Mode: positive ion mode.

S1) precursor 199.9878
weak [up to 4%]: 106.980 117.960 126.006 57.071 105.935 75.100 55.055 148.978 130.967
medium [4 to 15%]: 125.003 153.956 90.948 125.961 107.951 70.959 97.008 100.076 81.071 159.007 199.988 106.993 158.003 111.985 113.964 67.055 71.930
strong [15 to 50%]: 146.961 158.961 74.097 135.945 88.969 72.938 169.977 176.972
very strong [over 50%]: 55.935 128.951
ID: Reads as inorganic or metal-containing ion. Confidence 0.80. Retention time: 6.1 min.

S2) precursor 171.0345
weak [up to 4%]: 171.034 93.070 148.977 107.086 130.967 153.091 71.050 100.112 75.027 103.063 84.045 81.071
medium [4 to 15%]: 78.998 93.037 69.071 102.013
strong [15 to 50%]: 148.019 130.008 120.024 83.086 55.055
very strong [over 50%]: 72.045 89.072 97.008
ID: Unassigned. Retention time: 6.1 min.

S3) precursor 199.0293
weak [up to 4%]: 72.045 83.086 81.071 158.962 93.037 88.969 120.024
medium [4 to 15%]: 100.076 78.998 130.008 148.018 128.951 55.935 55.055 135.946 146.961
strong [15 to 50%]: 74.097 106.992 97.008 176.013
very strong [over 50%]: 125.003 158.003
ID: No annotation. Retention time: 6.1 min.

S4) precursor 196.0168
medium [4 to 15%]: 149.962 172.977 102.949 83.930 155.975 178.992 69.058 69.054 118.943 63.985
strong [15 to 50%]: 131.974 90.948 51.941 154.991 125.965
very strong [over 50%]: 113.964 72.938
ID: Reads as inorganic or metal-containing ion. Confidence 0.80. Retention time: 6.1 min.

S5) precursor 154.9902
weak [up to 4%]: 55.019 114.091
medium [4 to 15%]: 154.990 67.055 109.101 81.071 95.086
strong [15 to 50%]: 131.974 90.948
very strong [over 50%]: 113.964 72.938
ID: Reads as inorganic or metal-containing ion. Confidence 0.80. Retention time: 6.1 min.

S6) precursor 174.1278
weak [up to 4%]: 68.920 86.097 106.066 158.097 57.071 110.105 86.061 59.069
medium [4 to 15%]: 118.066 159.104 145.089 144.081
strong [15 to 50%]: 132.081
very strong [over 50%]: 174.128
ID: Likely 2,2,4-Trimethyl-1,2-dihydroquinoline, CC1=CC(C)(C)Nc2ccccc21 (C12H15N, [M+H]+). Confidence 0.81. Retention time: 6.1 min.
Ranked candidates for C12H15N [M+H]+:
0.81 2,2,4-Trimethyl-1,2-dihydroquinoline, CC1=CC(C)(C)Nc2ccccc21
0.19 something else
Annotated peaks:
57.071: C4H9+
86.097: C5H12N+ loss of C7H4
106.066: C7H8N+ loss of C5H8
118.066: C8H8N+ loss of C4H8
132.081: C9H10N+ loss of C3H6
144.081: C10H10N+ loss of C2H6
145.089: C10H11N+•
158.097: C11H12N+ loss of CH4
159.104: C11H13N+•
174.128: precursor

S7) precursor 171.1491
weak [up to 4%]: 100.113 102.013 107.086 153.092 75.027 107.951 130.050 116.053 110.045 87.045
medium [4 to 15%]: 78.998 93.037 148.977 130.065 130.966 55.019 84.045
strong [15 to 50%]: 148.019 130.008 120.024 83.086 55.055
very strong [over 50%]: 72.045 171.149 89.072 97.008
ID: Likely formula C9H18N2O ([M+H]+, ion C9H19N2O+). Confidence 0.79. Retention time: 6.1 min.
Ranked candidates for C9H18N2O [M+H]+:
0.43 3-Cyclohexyl-1,1-dimethylurea, CN(C)C(=O)NC1CCCCC1
0.57 something else
Annotated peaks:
55.019: C3H3O+
55.055: C4H7+
72.045: C3H6NO+ loss of C6H13N
83.086: C6H11+ loss of C3H8N2O
84.045: C4H6NO+ loss of C5H13N
89.072: C3H9N2O+ loss of C6H10
171.149: precursor

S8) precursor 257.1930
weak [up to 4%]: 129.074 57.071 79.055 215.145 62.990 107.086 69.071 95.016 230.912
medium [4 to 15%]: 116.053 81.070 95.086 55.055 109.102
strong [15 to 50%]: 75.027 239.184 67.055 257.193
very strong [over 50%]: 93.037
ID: Likely aluminium adduct ion: AlC13H28NO2+. Confidence 0.63. Retention time: 6.1 min.

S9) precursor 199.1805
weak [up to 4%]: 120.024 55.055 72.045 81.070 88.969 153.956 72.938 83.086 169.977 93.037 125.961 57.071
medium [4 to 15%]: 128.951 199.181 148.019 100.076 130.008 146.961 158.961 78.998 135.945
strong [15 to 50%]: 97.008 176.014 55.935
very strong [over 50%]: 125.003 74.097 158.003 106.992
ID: Ion formula probably C11H23N2O+. This scan alone may not settle the call. Much of the strong signal is not assigned to this ion. Retention time: 6.1 min.

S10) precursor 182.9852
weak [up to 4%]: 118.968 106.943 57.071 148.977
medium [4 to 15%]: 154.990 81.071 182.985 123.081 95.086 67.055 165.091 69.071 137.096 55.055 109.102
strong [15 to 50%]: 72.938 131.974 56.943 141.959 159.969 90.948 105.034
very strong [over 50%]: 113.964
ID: Reads as inorganic or metal-containing ion. This scan alone may not settle the call. Confidence 0.78. Retention time: 6.2 min.

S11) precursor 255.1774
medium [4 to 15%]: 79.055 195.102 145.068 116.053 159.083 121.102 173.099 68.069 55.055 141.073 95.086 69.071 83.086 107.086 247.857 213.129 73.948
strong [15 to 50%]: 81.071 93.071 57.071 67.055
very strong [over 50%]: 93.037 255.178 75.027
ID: Candidate ion formulas, none certain: C15H27OS+ (72% of fragment height). Retention time: 6.2 min.

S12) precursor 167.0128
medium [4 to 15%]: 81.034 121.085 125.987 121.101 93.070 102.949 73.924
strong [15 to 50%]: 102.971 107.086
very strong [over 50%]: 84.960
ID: Likely calcium adduct ion: CaC5H7N2O2+. Confidence 0.76. Retention time: 6.2 min.

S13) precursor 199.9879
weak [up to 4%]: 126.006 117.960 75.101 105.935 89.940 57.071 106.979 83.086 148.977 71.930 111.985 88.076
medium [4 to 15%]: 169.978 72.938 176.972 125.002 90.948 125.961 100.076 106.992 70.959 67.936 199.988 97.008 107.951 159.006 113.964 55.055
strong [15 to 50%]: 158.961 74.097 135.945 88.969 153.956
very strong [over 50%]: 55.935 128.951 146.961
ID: Reads as inorganic or metal-containing ion. Confidence 0.80. Retention time: 6.2 min.

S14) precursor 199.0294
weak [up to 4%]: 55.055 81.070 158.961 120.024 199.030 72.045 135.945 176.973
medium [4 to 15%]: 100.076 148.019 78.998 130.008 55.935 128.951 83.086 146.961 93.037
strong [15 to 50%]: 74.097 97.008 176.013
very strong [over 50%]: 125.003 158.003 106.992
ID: No confident match or formula. Retention time: 6.2 min.

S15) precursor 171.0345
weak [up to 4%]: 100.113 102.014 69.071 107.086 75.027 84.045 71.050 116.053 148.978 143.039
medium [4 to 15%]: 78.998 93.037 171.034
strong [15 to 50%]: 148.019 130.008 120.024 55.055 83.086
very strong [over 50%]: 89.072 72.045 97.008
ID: Not annotated. Retention time: 6.2 min.

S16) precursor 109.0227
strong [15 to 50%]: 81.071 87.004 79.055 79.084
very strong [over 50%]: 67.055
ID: Unassigned. Retention time: 6.2 min.

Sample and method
Acquired on: Q Exactive
Preparation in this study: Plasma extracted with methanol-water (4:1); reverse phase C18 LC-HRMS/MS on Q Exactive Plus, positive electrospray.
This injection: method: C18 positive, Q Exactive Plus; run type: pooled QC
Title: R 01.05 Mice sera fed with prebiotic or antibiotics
